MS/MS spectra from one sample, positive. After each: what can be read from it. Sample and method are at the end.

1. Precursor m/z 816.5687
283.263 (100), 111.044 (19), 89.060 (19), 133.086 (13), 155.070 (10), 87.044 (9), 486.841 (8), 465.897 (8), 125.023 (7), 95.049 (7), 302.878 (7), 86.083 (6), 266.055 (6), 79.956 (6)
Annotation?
Tentative composition C40H82NO15+. This spectrum alone may not be enough to confirm it. Eluted at 368 s.
Structure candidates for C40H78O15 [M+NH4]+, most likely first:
- CCCCCCCC(=O)OCCOCCOCCOCCOCCOCCOCCOCCOCCOCCOCCOCCOC(=O)CCCCCCC (0.27)
- CCCCCCCCCC(=O)OCCOCCOCCOCCOCCOCCOCCOCCOCCOCCOCCOCCOC(=O)CCCCC (0.07)
- CCCCC(CC)C(=O)OCCOCCOCCOCCOCCOCCOCCOCCOCCOCCOCCOCCOC(=O)C(CC)CCCC (0.07)
- CCCCCCCC(=O)OCCOCCOCCOCCOCCOCCOCCOCCOCCOCCOCCOCCOC(=O)C(CC)CCCC (0.06)
- other (0.53)
Peak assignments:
- 283.263 = C18H35O2+
- 155.070 = C8H11O3+
- 133.086 = C6H13O3+
- 125.023 = C6H5O3+
- 111.044 = C6H7O2+
- 95.049 = C6H7O+
- 89.060 = C4H9O2+
- 87.044 = C4H7O2+

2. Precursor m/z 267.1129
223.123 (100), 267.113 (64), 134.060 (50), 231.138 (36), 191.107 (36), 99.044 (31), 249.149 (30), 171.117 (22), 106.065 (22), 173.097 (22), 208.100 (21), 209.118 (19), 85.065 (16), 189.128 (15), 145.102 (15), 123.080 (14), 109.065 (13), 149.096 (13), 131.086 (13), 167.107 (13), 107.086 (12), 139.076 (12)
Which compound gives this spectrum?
The ion at 134.060 would be the monomer if this is a proton-bound dimer. Mass differences fit CO2 to 223.123. Small ions: 171.117 C13H15+, 149.096 C10H13O+, 145.102 C11H13+, 139.076 C8H11O2+, 131.086 C10H11+, 123.080 C8H11O+, 109.065 C7H9O+, 107.086 C8H11+, 106.065 C7H8N+, 99.044 C5H7O2+, 85.065 C5H9O+. Eluted at 189 s.

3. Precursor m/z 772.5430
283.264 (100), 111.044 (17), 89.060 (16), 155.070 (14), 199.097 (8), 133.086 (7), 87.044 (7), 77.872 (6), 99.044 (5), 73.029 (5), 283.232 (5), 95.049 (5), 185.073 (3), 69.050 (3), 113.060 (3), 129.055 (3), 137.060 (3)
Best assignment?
Small ions: 155.070 C8H11O3+, 133.086 C6H13O3+, 111.044 C6H7O2+, 99.044 C5H7O2+, 89.060 C4H9O2+, 87.044 C4H7O2+, 73.029 C3H5O2+. Often a marker: 89.060 (polyethylene glycol unit); isomers are possible. Eluted at 367 s.

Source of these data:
Species: Homo sapiens
MS platform: Q Exactive
Sample metadata: material: skin swab
Study: Pharm vs Control Skin study
MassIVE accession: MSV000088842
